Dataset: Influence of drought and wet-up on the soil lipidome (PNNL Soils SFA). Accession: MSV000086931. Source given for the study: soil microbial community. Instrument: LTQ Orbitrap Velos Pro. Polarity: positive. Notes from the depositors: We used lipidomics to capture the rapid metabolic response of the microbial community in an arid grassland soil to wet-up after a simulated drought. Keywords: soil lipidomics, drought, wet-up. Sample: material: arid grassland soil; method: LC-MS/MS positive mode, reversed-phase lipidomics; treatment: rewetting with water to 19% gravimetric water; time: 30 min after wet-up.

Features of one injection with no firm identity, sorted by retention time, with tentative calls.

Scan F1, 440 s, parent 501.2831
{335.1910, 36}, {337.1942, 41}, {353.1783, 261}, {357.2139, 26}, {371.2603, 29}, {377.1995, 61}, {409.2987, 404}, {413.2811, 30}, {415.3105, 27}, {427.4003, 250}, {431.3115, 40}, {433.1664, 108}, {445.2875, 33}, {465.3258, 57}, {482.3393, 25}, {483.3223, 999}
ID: Best ion formula, uncertain: C29H41O7+. This scan alone may not settle the call. Much of the strong signal is not assigned to this ion.

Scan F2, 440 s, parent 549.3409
{402.3015, 147} [C28H38N2+•], {408.2296, 205} [C29H30NO+], {436.2520, 254}, {481.3148, 43} [C28H41N4O3+ (C4H4O lost)], {504.3605, 61}, {521.3234, 999} [C31H43N3O4+•], {531.3793, 61}
ID: Tentatively CC(C)C(C)NC(=O)N(C)CC1OCc2ccccc2-c2c(n(C)c3ccccc23)C(=O)N(C(C)CO)CC1C (C32H44N4O4, [M+H]+).
Structure candidates for C32H44N4O4 [M+H]+, most likely first: 54% CC(C)C(C)NC(=O)N(C)CC1OCc2ccccc2-c2c(n(C)c3ccccc23)C(=O)N(C(C)CO)CC1C; 46% other

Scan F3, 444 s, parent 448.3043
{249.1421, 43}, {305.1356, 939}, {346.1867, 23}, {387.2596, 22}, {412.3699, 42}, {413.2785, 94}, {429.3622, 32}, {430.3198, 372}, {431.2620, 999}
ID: The ion is C26H42NO5+. This scan alone may not settle the call. Much of the strong signal is not assigned to this ion.

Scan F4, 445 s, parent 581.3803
{109.1008, 263} [C8H13+], {133.1010, 137} [C10H13+], {235.0959, 178} [C13H15O4+], {251.0909, 544} [C13H15O5+], {289.1426, 390} [C17H21O4+], {291.1581, 284} [C17H23O4+], {293.1380, 145} [C16H21O5+], {307.1532, 344} [C17H23O5+], {309.1323, 414} [C16H21O6+], {343.1893, 163} [C21H27O4+], {355.1898, 349} [C22H27O4+], {371.1842, 396} [C22H27O5+], {373.2001, 357} [C22H29O5+], {389.1941, 999} [C22H29O6+], {427.2463, 275} [C26H35O5+], {441.2624, 312} [C27H37O5+], {495.3103, 178} [C31H43O5+ (C5H10O lost)], {513.3196, 434} [C31H45O6+ (C5H8 lost)]
ID: Best ion formula, uncertain: C36H53O6+.

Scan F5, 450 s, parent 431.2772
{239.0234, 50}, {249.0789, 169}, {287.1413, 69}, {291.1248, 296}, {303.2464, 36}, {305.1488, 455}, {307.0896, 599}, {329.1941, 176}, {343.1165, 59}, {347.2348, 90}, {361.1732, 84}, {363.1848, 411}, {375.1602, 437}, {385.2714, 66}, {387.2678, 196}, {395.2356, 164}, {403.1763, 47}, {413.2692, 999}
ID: Best ion formula, uncertain: C26H39O5+. Much of the strong signal is not assigned to this ion.

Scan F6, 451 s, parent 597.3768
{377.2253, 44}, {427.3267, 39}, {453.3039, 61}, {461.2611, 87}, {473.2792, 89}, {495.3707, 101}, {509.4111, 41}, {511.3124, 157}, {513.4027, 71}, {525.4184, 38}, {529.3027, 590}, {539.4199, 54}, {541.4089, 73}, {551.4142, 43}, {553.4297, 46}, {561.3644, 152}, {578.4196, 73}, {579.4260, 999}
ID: The ion is C36H53O7+. This scan alone may not settle the call. Much of the strong signal is not assigned to this ion.

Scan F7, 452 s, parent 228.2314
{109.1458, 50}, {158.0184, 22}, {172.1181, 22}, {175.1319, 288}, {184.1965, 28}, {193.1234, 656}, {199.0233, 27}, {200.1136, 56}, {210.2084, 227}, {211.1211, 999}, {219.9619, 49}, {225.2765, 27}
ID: Best ion formula, uncertain: C14H30NO+. This scan alone may not settle the call. Much of the strong signal is not assigned to this ion.

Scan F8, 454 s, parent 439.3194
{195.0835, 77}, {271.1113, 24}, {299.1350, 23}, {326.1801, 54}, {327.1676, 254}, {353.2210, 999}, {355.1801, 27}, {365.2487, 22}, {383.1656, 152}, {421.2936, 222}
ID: The ion is C29H43O3+. This scan alone may not settle the call. Much of the strong signal is not assigned to this ion.

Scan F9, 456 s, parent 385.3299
{95.0849, 110} [C7H11+], {97.1005, 122} [C7H13+], {109.1006, 92} [C8H13+], {111.1163, 67} [C8H15+], {121.1006, 90} [C9H13+], {123.1163, 58} [C9H15+], {125.0955, 71} [C8H13O+], {135.1163, 112} [C10H15+], {139.1112, 90} [C9H15O+], {149.1319, 99} [C11H17+], {153.1268, 71} [C10H17O+], {163.1475, 67} [C12H19+], {167.1424, 60} [C11H19O+], {177.1632, 53} [C13H21+], {275.2723, 84} [C20H35+], {293.2830, 146} [C20H37O+ (C3H8O3 lost)], {367.3197, 128} [C23H43O3+ (H2O lost)], {385.3302, 999} [C23H45O4+ precursor]
ID: A weak lead: MG 20:1, C23H44O4, [M+H]+.

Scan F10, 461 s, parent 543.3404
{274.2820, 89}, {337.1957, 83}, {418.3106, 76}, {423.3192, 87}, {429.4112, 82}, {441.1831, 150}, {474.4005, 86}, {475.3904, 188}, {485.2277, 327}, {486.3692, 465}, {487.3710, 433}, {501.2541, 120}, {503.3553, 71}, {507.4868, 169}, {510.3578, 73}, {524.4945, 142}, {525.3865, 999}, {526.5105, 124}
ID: Best ion formula, uncertain: C31H47N2O6+. This scan alone may not settle the call. Much of the strong signal is not assigned to this ion.

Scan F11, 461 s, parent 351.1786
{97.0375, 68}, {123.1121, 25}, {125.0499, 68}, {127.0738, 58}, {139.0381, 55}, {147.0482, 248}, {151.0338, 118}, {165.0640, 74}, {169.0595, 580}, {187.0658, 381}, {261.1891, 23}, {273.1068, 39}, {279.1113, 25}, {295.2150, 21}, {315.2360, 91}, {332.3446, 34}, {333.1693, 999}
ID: The ion is C19H27O6+. This scan alone may not settle the call. Much of the strong signal is not assigned to this ion.

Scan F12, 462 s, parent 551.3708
{221.0804, 98} [C12H13O4+], {275.1272, 51} [C16H19O4+], {277.1428, 246} [C16H21O4+], {283.1321, 60} [C18H19O3+], {293.1374, 56} [C16H21O5+], {301.1428, 156} [C18H21O4+], {339.1945, 143} [C22H27O3+], {341.1738, 464} [C21H25O4+], {357.2050, 179} [C22H29O4+], {359.1842, 999} [C21H27O5+], {369.2053, 46} [C23H29O4+], {391.2258, 45} [C26H31O3+], {397.2365, 61} [C25H33O4+], {409.2361, 102} [C26H33O4+], {415.2469, 60} [C25H35O5+], {427.2469, 56} [C26H35O5+], {465.2989, 63} [C30H41O4+ (C5H10O lost)], {483.3097, 112} [C30H43O5+ (C5H8 lost)]
ID: C35H51O5+; most likely C35H50O5 as [M+H]+. No structure assigned.

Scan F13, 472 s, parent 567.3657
{133.1008, 200} [C10H13+], {219.1012, 194} [C13H15O3+], {221.0804, 339} [C12H13O4+], {275.1271, 366} [C16H19O4+], {277.1425, 578} [C16H21O4+], {287.1270, 153} [C17H19O4+], {293.1377, 779} [C16H21O5+], {327.1584, 472} [C20H23O4+], {339.1586, 184} [C21H23O4+], {345.1695, 221} [C20H25O5+], {355.1898, 248} [C22H27O4+], {357.1692, 406} [C21H25O5+], {373.1996, 145} [C22H29O5+], {375.1792, 999} [C21H27O6+], {395.2205, 238} [C25H31O4+], {413.2303, 189} [C25H33O5+], {481.2927, 140} [C30H41O5+ (C5H10O lost)], {499.3029, 167} [C30H43O6+ (C5H8 lost)]
ID: C35H51O6+; most likely C35H50O6 as [M+H]+. No structure assigned.

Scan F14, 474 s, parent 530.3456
{91.0537, 32}, {109.0643, 26}, {111.0800, 72} [C7H11O+], {125.0957, 24}, {127.0749, 53} [C7H11O2+], {129.0907, 22}, {133.1007, 999} [C10H13+], {147.0801, 35}, {149.0956, 301} [C10H13O+], {153.0906, 126} [C9H13O2+], {171.1010, 352} [C9H15O3+], {189.1116, 240} [C9H17O4+], {486.4142, 25}
ID: C31H48NO6+; most likely C31H44O6 as [M+NH4]+. No structure assigned.

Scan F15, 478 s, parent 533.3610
{133.1007, 66} [C10H13+], {203.0698, 81} [C12H11O3+], {221.0804, 290} [C12H13O4+], {223.0960, 62} [C12H15O4+], {257.1164, 108} [C16H17O3+], {259.0959, 326} [C15H15O4+], {275.1270, 166} [C16H19O4+], {277.1425, 357} [C16H21O4+], {283.1321, 173} [C18H19O3+], {315.1584, 117} [C19H23O4+], {323.1633, 250} [C21H23O3+], {327.1577, 71} [C20H23O4+], {339.1940, 137} [C22H27O3+], {341.1737, 999} [C21H25O4+], {391.2265, 75} [C26H31O3+], {397.2361, 63} [C25H33O4+], {409.2361, 181} [C26H33O4+], {533.3619, 84} [C35H49O4+ precursor]
ID: Best ion formula, uncertain: C35H49O4+. Another ion of the same compound would help confirm this.

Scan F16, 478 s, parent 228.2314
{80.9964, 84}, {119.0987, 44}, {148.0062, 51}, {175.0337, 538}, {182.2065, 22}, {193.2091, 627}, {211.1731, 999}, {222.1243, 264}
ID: Best ion formula, uncertain: C14H30NO+. This scan alone may not settle the call. Much of the strong signal is not assigned to this ion.

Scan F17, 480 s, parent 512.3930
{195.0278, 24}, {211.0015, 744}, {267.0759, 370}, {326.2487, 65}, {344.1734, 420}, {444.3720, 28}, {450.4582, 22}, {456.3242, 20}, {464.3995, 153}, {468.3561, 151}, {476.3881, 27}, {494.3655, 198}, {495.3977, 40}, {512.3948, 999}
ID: Best ion formula, uncertain: C29H54NO6+. This scan alone may not settle the call.

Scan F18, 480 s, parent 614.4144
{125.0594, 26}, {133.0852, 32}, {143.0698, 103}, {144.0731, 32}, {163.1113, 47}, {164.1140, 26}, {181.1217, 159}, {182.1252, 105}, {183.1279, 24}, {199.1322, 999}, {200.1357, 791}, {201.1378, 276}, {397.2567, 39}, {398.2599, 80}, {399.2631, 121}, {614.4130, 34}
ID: Best ion formula, uncertain: C33H58NO9+. What was isolated is the M+2 isotope of that ion.

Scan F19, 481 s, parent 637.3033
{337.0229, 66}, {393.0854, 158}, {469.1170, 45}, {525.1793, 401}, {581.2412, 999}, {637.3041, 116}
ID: Losses from the precursor: C4H8 to 581.2412. Ranked ion formulas (unconfirmed): C29H49O15+ (score 0.83, explains 92%). Top candidate: [M+H]+ of C29H48O15. If C29H49O15+: peaks explained: 581.2412 C25H41O15+, 525.1793 C21H33O15+, 469.1170 C17H25O15+, 393.0854 C11H21O15+, 337.0229 C7H13O15+.

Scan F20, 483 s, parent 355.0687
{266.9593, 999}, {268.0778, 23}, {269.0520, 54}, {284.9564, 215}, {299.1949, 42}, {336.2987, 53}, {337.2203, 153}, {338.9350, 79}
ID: Likely inorganic or metal-containing ion.

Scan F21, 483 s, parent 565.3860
{219.1012, 52} [C13H15O3+], {235.0959, 124} [C13H15O4+], {283.1324, 80} [C18H19O3+], {289.1429, 74} [C17H21O4+], {291.1583, 182} [C17H23O4+], {301.1427, 48} [C18H21O4+], {307.1534, 61} [C17H23O5+], {315.1585, 79} [C19H23O4+], {339.1945, 172} [C22H27O3+], {355.1898, 507} [C22H27O4+], {357.2051, 196} [C22H29O4+], {373.2000, 999} [C22H29O5+], {409.2366, 43} [C26H33O4+], {411.2521, 50} [C26H35O4+], {423.2523, 74} [C27H35O4+], {429.2624, 52} [C26H37O5+], {441.2627, 51} [C27H37O5+], {497.3266, 68} [C31H45O5+ (C5H8 lost)]
ID: Best ion formula, uncertain: C36H53O5+. Likely class: Prenol lipids.

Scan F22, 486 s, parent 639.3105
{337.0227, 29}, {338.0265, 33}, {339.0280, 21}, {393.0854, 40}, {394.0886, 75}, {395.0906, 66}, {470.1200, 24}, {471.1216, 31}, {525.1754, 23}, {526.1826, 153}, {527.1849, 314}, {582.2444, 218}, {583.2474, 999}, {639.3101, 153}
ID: Losses from the precursor: C4H8 to 583.2474. Ranked ion formulas (unconfirmed): C31H47N2O12+ (score 0.09, explains 68%).

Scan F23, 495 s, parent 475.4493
{95.0849, 304} [C7H11+], {97.1006, 136} [C7H13+], {109.1007, 257} [C8H13+], {111.1164, 90} [C8H15+], {121.1008, 120} [C9H13+], {123.1164, 156} [C9H15+], {135.1165, 140} [C10H15+], {137.1321, 85} [C10H17+], {149.1320, 94} [C11H17+], {155.1427, 60} [C10H19O+], {163.1476, 56} [C12H19+], {236.1486, 626}, {237.1519, 210}, {439.4290, 70} [C32H55+ (2 H2O lost)], {456.3669, 227}, {457.3704, 427}, {457.4395, 345} [C32H57O+ (H2O lost)], {475.4487, 999} [C32H59O2+ precursor]
ID: Best ion formula, uncertain: C32H59O2+.

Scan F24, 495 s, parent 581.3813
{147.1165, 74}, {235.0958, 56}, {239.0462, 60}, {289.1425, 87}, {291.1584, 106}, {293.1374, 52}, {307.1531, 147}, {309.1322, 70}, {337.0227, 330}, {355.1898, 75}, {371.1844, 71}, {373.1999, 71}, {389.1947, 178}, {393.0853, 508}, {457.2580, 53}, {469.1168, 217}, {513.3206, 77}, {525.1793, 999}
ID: Best ion formula, uncertain: C36H53O6+. This scan alone may not settle the call. Much of the strong signal is not assigned to this ion.

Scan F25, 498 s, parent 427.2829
{95.0850, 28}, {109.1005, 25}, {132.1379, 32}, {135.1163, 25}, {217.1944, 22}, {235.0956, 25}, {247.0956, 999} [C14H15O4+], {289.1417, 25}, {301.1427, 77} [C18H21O4+], {303.1582, 827} [C18H23O4+], {339.1951, 22}, {343.1911, 34}, {357.2053, 51} [C22H29O4+ (C5H10 lost)], {359.2202, 112} [C22H31O4+ (C5H8 lost)], {371.2177, 98}, {391.2992, 35}, {409.2368, 61}, {409.3087, 95}
ID: Best ion formula, uncertain: C27H39O4+.
